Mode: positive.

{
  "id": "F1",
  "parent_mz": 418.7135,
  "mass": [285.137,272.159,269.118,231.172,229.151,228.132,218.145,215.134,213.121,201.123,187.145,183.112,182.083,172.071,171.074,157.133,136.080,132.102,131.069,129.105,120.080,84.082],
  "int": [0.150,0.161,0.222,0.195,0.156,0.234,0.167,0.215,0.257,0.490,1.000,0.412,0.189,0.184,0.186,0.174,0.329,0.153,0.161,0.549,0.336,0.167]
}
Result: Fragments with one fitting formula: 120.080 C8H10N+, 84.082 C5H10N+. Often a marker: 120.080 (phenylalanine immonium), 84.082 (lysine or pipecolate immonium); isomers are possible. Retention time: 177 s.

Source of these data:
Organism: Homo sapiens
Mass spectrometer: maXis
Extract: ethyl acetate and methanol
Method: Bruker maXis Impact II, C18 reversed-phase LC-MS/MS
Material: sputum
Clinical group: cystic fibrosis
Data set: Longitudinal CF Sputum Samples
Accession: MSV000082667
